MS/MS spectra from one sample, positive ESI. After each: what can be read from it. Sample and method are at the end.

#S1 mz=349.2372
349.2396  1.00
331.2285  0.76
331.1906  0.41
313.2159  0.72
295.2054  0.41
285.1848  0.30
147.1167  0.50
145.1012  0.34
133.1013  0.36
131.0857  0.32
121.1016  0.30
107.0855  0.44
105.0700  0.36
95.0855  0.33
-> Tentatively Alfadolone, CC12CC(=O)C3C(CCC4CC(O)CCC43C)C1CCC2C(=O)CO or a related isomer (C21H32O4, [M+H]+). Class: Steroids and steroid derivatives. tR 228 s.
Peaks: 95.0855 = C7H11+ | 105.0700 = C8H9+ | 107.0855 = C8H11+ | 121.1016 = C9H13+ | 131.0857 = C10H11+ | 133.1013 = C10H13+ | 145.1012 = C11H13+ | 147.1167 = C11H15+ | 285.1848 = C19H25O2+ | 295.2054 = C21H27O+ | 313.2159 = C21H29O2+ | 331.2285 = C21H31O3+ | 349.2396 = C21H33O4+ precursor
Ranked candidates: Alfadolone, CC12CC(=O)C3C(CCC4CC(O)CCC43C)C1CCC2C(=O)CO as [M+H]+ 0.46 | CC(=O)C1CCC2C3CCC4CC(O)C(O)CC4(C)C3C(=O)CC12C as [M+H]+ 0.07 | CC(=O)C1(O)CCC2C3CCC4CC(O)CCC4(C)C3C(=O)CC21C as [M+H]+ 0.06 | CC12CCC(O)CC1CCC1C2C(O)CC2(C)C1CCC2(O)C(=O)CO as [M+H-H2O]+ 0.06 | other 0.35

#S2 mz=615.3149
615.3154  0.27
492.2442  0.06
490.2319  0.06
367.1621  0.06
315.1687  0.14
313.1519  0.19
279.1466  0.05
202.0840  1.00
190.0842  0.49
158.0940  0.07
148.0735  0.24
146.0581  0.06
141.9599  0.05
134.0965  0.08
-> Tentatively Urobilinogen, CCC1=C(C)C(Cc2[nH]c(Cc3[nH]c(CC4NC(=O)C(C)=C4CC)c(C)c3CCC(=O)O)c(CCC(=O)O)c2C)NC1=O (C33H44N4O6, [M+Na]+). Class: Tetrapyrroles and derivatives. tR 228 s.
Peaks: 134.0965 = C9H12N+ | 146.0581 = C7H9NNaO+ | 148.0735 = C7H11NNaO+ | 158.0940 = C9H13NNa+ | 190.0842 = C9H13NNaO2+ | 202.0840 = C10H13NNaO2+ | 315.1687 = C16H24N2NaO3+ | 490.2319 = C26H33N3NaO5+ | 615.3154 = C33H44N4NaO6+ precursor
Ranked candidates for C33H44N4O6 [M+Na]+: Urobilinogen, CCC1=C(C)C(Cc2[nH]c(Cc3[nH]c(CC4NC(=O)C(C)=C4CC)c(C)c3CCC(=O)O)c(CCC(=O)O)c2C)NC1=O 0.67 | CCC1=C(C)C(Cc2[nH]c(Cc3[nH]c(CC4NC(=O)C(CC)=C4C)c(C)c3CCC(=O)O)c(CCC(=O)O)c2C)NC1=O 0.08 | other 0.25

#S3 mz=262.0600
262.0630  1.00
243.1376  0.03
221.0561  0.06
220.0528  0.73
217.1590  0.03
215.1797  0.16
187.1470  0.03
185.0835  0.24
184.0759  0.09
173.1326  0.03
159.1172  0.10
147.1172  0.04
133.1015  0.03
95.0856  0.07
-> C14H13ClNO2+; most likely C14H12ClNO2 as [M+H]+. No structure assigned. tR 230 s.
Peaks: 184.0759 = C12H10NO+ | 185.0835 = C12H11NO+• | 220.0528 = C12H11ClNO+ | 262.0630 = C14H13ClNO2+ precursor

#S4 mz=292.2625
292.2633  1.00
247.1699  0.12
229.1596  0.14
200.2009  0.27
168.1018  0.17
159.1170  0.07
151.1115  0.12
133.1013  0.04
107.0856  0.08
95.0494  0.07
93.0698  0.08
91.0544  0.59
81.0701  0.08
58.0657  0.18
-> C19H34NO+; most likely C19H34NO as [M]+. No structure assigned. tR 231 s.
Peaks: 58.0657 = C3H8N+ | 81.0701 = C6H9+ | 91.0544 = C7H7+ | 93.0698 = C7H9+ | 95.0494 = C6H7O+ | 107.0856 = C8H11+ | 133.1013 = C10H13+ | 151.1115 = C10H15O+ | 159.1170 = C12H15+ | 200.2009 = C12H26NO+ | 292.2633 = C19H34NO+ precursor
Ranked candidates for C19H34NO [M]+: C[N+](C)(CCCCCCCCCCO)Cc1ccccc1 (in silico) 0.17 | other 0.83

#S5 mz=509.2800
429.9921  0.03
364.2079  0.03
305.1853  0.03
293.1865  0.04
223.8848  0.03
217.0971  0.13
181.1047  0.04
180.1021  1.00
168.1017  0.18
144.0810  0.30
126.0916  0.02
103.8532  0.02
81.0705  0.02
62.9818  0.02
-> Small ions: 144.0810 C10H10N+. Ranked ion formulas (unconfirmed): C33H37N2O3+ 0.48. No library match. tR 233 s.

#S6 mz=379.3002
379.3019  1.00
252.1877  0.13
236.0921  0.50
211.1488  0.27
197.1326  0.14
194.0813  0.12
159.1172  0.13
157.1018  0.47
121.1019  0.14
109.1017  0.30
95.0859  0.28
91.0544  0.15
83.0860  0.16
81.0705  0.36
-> Tentative composition C27H39O+. tR 234 s.
Peaks: 81.0705 = C6H9+ | 83.0860 = C6H11+ | 91.0544 = C7H7+ | 95.0859 = C7H11+ | 109.1017 = C8H13+ | 121.1019 = C9H13+ | 157.1018 = C12H13+ | 159.1172 = C12H15+ | 197.1326 = C15H17+ | 211.1488 = C16H19+ | 252.1877 = C19H24+• | 379.3019 = C27H39O+ precursor
Ranked candidates for C27H42O3 [M+H-2H2O]+: CC(C=CCC(C)(C)O)C1CCC2C3=CC=C4CC(O)CC(O)C4(C)C3CCC21C 0.11 | other 0.89

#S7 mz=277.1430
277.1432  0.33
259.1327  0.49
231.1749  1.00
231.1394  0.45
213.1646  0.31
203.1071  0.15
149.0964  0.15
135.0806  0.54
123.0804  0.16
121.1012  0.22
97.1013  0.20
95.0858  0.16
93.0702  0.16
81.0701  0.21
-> Ion formula C16H21O4+; adduct and structure open. tR 234 s.
Peaks: 81.0701 = C6H9+ | 93.0702 = C7H9+ | 95.0858 = C7H11+ | 97.1013 = C7H13+ | 121.1012 = C9H13+ | 123.0804 = C8H11O+ | 135.0806 = C9H11O+ | 149.0964 = C10H13O+ | 203.1071 = C13H15O2+ | 259.1327 = C16H19O3+ | 277.1432 = C16H21O4+ precursor
Ranked candidates: CC(=CCC1=C(C)C(=O)C(C)=C(C)C1=O)CCC(=O)O as [M+H]+ 0.10 | Cc1c(C)c(O)c(C=CC2(C)CCC(=O)O2)c(C)c1O as [M+H]+ 0.05 | Tocopheronic acid, CC1=C(C)C(=O)C(CCC(C)(O)CCC(=O)O)=C(C)C1=O as [M+H-H2O]+ 0.04 | other 0.81

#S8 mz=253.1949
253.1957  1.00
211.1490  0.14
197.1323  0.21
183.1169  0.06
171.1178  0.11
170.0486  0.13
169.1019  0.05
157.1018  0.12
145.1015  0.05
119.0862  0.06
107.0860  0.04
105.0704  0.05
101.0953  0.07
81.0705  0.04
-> Tentative composition C19H25+. May be an in-source fragment. tR 236 s.
Peaks: 81.0705 = C6H9+ | 105.0704 = C8H9+ | 107.0860 = C8H11+ | 119.0862 = C9H11+ | 145.1015 = C11H13+ | 157.1018 = C12H13+ | 169.1019 = C13H13+ | 171.1178 = C13H15+ | 183.1169 = C14H15+ | 197.1323 = C15H17+ | 211.1490 = C16H19+ | 253.1957 = C19H25+ precursor

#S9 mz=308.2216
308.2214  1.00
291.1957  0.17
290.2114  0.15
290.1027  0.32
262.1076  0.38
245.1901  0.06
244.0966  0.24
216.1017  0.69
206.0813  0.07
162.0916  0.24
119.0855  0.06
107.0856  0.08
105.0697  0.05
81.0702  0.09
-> Ion formula C18H30NO3+; adduct and structure open. This scan alone may not settle the call. tR 237 s.

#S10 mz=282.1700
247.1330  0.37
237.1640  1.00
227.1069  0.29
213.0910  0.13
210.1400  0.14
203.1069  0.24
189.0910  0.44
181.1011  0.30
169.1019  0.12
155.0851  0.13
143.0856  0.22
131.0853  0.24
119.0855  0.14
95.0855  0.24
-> C15H24NO4+; most likely C15H20O4 as [M+NH4]+. No structure assigned. tR 239 s.
Peaks: 95.0855 = C7H11+ | 119.0855 = C9H11+ | 131.0853 = C10H11+ | 143.0856 = C11H11+ | 155.0851 = C12H11+ | 169.1019 = C13H13+ | 181.1011 = C14H13+ | 189.0910 = C12H13O2+ | 203.1069 = C13H15O2+ | 247.1330 = C15H19O3+

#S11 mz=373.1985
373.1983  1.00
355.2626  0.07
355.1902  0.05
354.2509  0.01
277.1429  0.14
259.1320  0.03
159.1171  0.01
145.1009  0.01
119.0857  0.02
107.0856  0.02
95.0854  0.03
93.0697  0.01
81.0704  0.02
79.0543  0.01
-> C20H30NaO5+; most likely C20H30O5 as [M+Na]+. No structure assigned. tR 240 s.
Peaks: 79.0543 = C6H7+ | 81.0704 = C6H9+ | 93.0697 = C7H9+ | 95.0854 = C7H11+ | 107.0856 = C8H11+ | 119.0857 = C9H11+ | 145.1009 = C11H13+ | 159.1171 = C12H15+ | 277.1429 = C16H21O4+ | 373.1983 = C20H30NaO5+ precursor

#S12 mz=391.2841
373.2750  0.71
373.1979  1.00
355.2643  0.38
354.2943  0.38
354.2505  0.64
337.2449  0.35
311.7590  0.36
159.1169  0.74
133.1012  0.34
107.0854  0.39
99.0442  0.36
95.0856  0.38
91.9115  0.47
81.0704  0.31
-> C24H39O4+; most likely C24H38O4 as [M+H]+. No structure assigned. tR 243 s.
Peaks: 81.0704 = C6H9+ | 95.0856 = C7H11+ | 99.0442 = C5H7O2+ | 107.0854 = C8H11+ | 133.1012 = C10H13+ | 159.1169 = C12H15+ | 355.2643 = C24H35O2+ | 373.2750 = C24H37O3+
Ranked candidates for C24H38O4 [M+H]+: 3a,7k-chenodeoxy-cholic-acid, CC(CCC(=O)O)C1CCC2C3C(=O)CC4CC(O)CCC4(C)C3CCC12C 0.09 | 3beta-Hydroxy-11-oxo-5beta-cholan-24-oic Acid, CC(CCC(=O)O)C1CCC2C3CCC4CC(O)CCC4(C)C3C(=O)CC12C 0.08 | 12-Ketolithocholic acid, CC(CCC(=O)O)C1CCC2C3CCC4CC(O)CCC4(C)C3CC(=O)C12C 0.04 | CC(CCC(=O)O)C1CCC2C3CC(=O)C4CC(O)CCC4(C)C3CCC12C 0.03 | other 0.76

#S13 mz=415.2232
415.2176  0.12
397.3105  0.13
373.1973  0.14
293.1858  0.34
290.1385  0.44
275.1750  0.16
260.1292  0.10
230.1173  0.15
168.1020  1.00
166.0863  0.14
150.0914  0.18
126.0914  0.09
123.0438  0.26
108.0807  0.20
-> Tentative composition C23H31N2O5+. tR 243 s.
Peaks: 108.0807 = C7H10N+ | 123.0438 = C7H7O2+ | 126.0914 = C7H12NO+ | 150.0914 = C9H12NO+ | 166.0863 = C9H12NO2+ | 168.1020 = C9H14NO2+ | 230.1173 = C14H16NO2+ | 260.1292 = C15H18NO3+ | 275.1750 = C16H23N2O2+ | 290.1385 = C16H20NO4+ | 293.1858 = C16H25N2O3+

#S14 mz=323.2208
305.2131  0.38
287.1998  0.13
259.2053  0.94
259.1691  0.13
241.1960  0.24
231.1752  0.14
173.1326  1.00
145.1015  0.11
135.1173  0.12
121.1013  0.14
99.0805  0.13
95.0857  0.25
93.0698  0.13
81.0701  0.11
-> C19H31O4+; most likely C19H30O4 as [M+H]+. No structure assigned. tR 244 s.
Peaks: 81.0701 = C6H9+ | 93.0698 = C7H9+ | 95.0857 = C7H11+ | 99.0805 = C6H11O+ | 121.1013 = C9H13+ | 135.1173 = C10H15+ | 145.1015 = C11H13+ | 173.1326 = C13H17+ | 231.1752 = C16H23O+ | 241.1960 = C18H25+ | 259.1691 = C17H23O2+ | 259.2053 = C18H27O+ | 287.1998 = C19H27O2+

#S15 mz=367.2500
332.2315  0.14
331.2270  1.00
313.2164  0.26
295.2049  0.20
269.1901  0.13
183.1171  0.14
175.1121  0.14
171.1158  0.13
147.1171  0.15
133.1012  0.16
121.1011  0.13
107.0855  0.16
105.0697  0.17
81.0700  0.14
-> Small ions: 147.1171 C11H15+, 133.1012 C10H13+, 121.1011 C9H13+, 107.0855 C8H11+, 105.0697 C8H9+, 81.0700 C6H9+. Formula: undetermined. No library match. tR 244 s.

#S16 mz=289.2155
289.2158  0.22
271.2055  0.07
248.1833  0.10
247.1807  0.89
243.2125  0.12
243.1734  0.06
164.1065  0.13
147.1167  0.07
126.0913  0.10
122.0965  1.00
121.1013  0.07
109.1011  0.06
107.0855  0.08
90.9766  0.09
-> Tentative composition C19H29O2+. This scan alone may not settle the call. Some main peaks are unassigned, so the spectrum may be mixed. tR 244 s.

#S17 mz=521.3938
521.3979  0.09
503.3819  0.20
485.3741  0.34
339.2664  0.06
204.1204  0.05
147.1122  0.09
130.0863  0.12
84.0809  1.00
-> [M+H]+ of C30H52N2O5; probably CC(CCC(=O)NCCCCC(N)C(=O)O)C1CCC2C3CCC4CC(O)CCC4(C)C3CC(O)C12C or a near isomer. Class: Steroids and steroid derivatives. tR 245 s.
Peaks: 84.0809 = C5H10N+ | 130.0863 = C6H12NO2+ | 147.1122 = C6H15N2O2+ | 485.3741 = C30H49N2O3+ | 521.3979 = C30H53N2O5+ precursor
Ranked candidates for C30H52N2O5 [M+H]+: Lys-CDCA, CC(CCC(=O)NC(CCCCN)C(=O)O)C1CCC2C3C(O)CC4CC(O)CCC4(C)C3CCC12C 0.05 | CC(CCC(=O)NCCCCC(N)C(=O)O)C1CCC2C3C(O)CC4CC(O)CCC4(C)C3CCC12C (in silico) 0.04 | CC(CCC(=O)NCCCCC(N)C(=O)O)C1CCC2C3CCC4CC(O)CCC4(C)C3CC(O)C12C 0.04 | CC(CCC(=O)NCCCCC(N)C(=O)O)C1CCC2C3CC(O)C4CC(O)CCC4(C)C3CCC12C (in silico) 0.04 | other 0.83

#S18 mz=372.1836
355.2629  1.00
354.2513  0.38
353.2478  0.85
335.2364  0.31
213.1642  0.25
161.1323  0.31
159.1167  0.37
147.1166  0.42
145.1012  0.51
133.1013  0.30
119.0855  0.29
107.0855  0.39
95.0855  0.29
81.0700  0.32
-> Small ions: 161.1323 C12H17+, 159.1167 C12H15+, 147.1166 C11H15+, 145.1012 C11H13+, 133.1013 C10H13+, 119.0855 C9H11+, 107.0855 C8H11+, 95.0855 C7H11+, 81.0700 C6H9+. Formula: undetermined. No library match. tR 247 s.

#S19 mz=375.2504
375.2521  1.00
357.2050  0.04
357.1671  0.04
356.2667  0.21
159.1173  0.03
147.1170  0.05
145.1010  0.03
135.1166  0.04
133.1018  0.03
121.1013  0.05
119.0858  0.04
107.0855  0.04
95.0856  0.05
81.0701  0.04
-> Tentative composition C23H35O4+. tR 247 s.
Peaks: 81.0701 = C6H9+ | 95.0856 = C7H11+ | 107.0855 = C8H11+ | 119.0858 = C9H11+ | 121.1013 = C9H13+ | 133.1018 = C10H13+ | 135.1166 = C10H15+ | 145.1010 = C11H13+ | 147.1170 = C11H15+ | 159.1173 = C12H15+ | 375.2521 = C23H35O4+ precursor

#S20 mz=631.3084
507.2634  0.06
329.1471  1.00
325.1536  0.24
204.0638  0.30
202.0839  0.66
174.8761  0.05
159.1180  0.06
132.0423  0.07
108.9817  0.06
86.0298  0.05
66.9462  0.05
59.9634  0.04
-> Tentative composition C33H44N4NaO7+. tR 250 s.
Peaks: 132.0423 = C6H7NNaO+ | 202.0839 = C10H13NNaO2+ | 204.0638 = C9H11NNaO3+ | 507.2634 = C31H36N2NaO3+
Ranked candidates for C33H44N4O7 [M+Na]+: CCC1=C(C)C(Cc2[nH]c(Cc3[nH]c(CC4NC(=O)C(C)=C4CCO)c(C)c3CCC(=O)O)c(CCC(=O)O)c2C)NC1=O 0.25 | other 0.75

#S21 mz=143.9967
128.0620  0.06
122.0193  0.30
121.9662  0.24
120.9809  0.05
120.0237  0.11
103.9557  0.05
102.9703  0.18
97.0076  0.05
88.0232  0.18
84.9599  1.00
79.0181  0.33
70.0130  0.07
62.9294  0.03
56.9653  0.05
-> Likely inorganic or metal-containing ion. This scan alone may not settle the call. tR 252 s.

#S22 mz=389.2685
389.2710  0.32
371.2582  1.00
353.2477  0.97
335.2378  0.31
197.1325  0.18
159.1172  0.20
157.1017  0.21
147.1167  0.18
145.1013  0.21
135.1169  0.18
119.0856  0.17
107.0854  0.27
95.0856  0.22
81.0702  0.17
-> Ion formula C24H37O4+; adduct and structure open. Class: Steroids and steroid derivatives. This scan alone may not settle the call. tR 252 s.
Peaks: 81.0702 = C6H9+ | 95.0856 = C7H11+ | 107.0854 = C8H11+ | 119.0856 = C9H11+ | 135.1169 = C10H15+ | 145.1013 = C11H13+ | 147.1167 = C11H15+ | 157.1017 = C12H13+ | 159.1172 = C12H15+ | 197.1325 = C15H17+ | 335.2378 = C24H31O+ | 353.2477 = C24H33O2+ | 371.2582 = C24H35O3+ | 389.2710 = C24H37O4+ precursor

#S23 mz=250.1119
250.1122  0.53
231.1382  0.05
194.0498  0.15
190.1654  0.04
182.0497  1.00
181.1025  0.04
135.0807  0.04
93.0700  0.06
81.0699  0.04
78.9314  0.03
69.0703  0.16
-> Tentatively N-(3-methylbut-2-enyl)-2-methylsulfanyl-7H-purin-6-amine, CSc1nc(NCC=C(C)C)c2[nH]cnc2n1 (C11H15N5S, [M+H]+). tR 253 s.
Peaks: 69.0703 = C5H9+ | 93.0700 = C7H9+ | 182.0497 = C6H8N5S+ | 194.0498 = C7H8N5S+ | 250.1122 = C11H16N5S+ precursor
Ranked candidates for C11H15N5S [M+H]+: N-(3-methylbut-2-enyl)-2-methylsulfanyl-7H-purin-6-amine, CSc1nc(NCC=C(C)C)c2[nH]cnc2n1 0.60 | other 0.40

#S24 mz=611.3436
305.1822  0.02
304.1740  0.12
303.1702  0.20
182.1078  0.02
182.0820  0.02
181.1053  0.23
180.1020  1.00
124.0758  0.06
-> Tentative composition C33H47N4O7+. Class: Tetrapyrroles and derivatives. tR 253 s.
Peaks: 124.0758 = C7H10NO+ | 180.1020 = C10H14NO2+ | 303.1702 = C17H23N2O3+

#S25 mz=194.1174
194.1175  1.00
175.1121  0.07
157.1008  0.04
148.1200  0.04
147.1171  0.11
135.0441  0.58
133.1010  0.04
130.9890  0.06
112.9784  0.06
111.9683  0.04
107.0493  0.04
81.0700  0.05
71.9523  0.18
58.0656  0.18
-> C11H16NO2+; most likely C11H16NO2 as [M]+. No structure assigned. tR 254 s.
Peaks: 58.0656 = C3H8N+ | 81.0700 = C6H9+ | 107.0493 = C7H7O+ | 133.1010 = C10H13+ | 135.0441 = C8H7O2+ | 194.1175 = C11H16NO2+ precursor
Ranked candidates for C11H16NO2 [M]+: (4-carboxyphenyl)methyl-trimethylazanium, C[N+](C)(C)Cc1ccc(C(=O)O)cc1 0.48 | (3-carboxyphenyl)methyl-trimethylazanium, C[N+](C)(C)Cc1cccc(C(=O)O)c1 0.03 | other 0.49

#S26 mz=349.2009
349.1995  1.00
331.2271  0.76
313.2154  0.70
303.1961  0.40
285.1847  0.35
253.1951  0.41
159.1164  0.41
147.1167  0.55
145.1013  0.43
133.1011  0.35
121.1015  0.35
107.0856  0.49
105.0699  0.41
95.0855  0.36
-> Tentative composition C20H29O5+. tR 255 s.
Peaks: 95.0855 = C7H11+ | 105.0699 = C8H9+ | 107.0856 = C8H11+ | 121.1015 = C9H13+ | 133.1011 = C10H13+ | 145.1013 = C11H13+ | 147.1167 = C11H15+ | 159.1164 = C12H15+ | 253.1951 = C19H25+ | 285.1847 = C19H25O2+ | 303.1961 = C19H27O3+ | 349.1995 = C20H29O5+ precursor

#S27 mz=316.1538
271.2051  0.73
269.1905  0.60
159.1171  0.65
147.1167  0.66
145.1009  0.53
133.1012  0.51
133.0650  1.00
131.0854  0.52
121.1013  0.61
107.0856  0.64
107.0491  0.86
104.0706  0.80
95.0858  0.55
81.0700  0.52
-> Ion formula C18H22NO4+; adduct and structure open. This scan alone may not settle the call. tR 256 s.
Peaks: 81.0700 = C6H9+ | 95.0858 = C7H11+ | 107.0491 = C7H7O+ | 107.0856 = C8H11+ | 121.1013 = C9H13+ | 131.0854 = C10H11+ | 133.0650 = C9H9O+ | 133.1012 = C10H13+ | 145.1009 = C11H13+ | 147.1167 = C11H15+ | 159.1171 = C12H15+

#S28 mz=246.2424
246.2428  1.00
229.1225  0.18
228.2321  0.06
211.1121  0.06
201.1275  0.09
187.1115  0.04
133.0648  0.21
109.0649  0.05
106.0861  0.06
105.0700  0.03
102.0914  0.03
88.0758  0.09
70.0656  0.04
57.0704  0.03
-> Ion formula C14H32NO2+; adduct and structure open. tR 256 s.

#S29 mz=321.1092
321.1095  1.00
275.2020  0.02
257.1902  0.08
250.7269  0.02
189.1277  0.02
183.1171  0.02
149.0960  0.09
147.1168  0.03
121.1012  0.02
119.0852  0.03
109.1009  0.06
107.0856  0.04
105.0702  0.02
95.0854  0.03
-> Tentative composition C18H18NaO4+. This scan alone may not settle the call. tR 256 s.
Peaks: 95.0854 = C7H11+ | 105.0702 = C8H9+ | 107.0856 = C8H11+ | 109.1009 = C8H13+ | 119.0852 = C9H11+ | 121.1012 = C9H13+ | 147.1168 = C11H15+ | 149.0960 = C10H13O+ | 183.1171 = C14H15+ | 321.1095 = C18H18NaO4+ precursor
Ranked candidates for C18H18O4 [M+Na]+: metochalcone, COc1ccc(C=CC(=O)c2ccc(OC)cc2OC)cc1 0.21 | 5,7-dimethoxy-8-methyl-2-phenyl-2,3-dihydrochromen-4-one, COc1cc(OC)c2c(c1C)OC(c1ccccc1)CC2=O 0.03 | other 0.76

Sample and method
Organism: Rattus norvegicus
Acquired on: Q Exactive
Preparation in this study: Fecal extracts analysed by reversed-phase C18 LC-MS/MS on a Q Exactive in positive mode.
Setting: chronic disruption of rhythms
Material: feces
Treatment: prebiotic diet
Study: ONR Primary - Rat - fecal
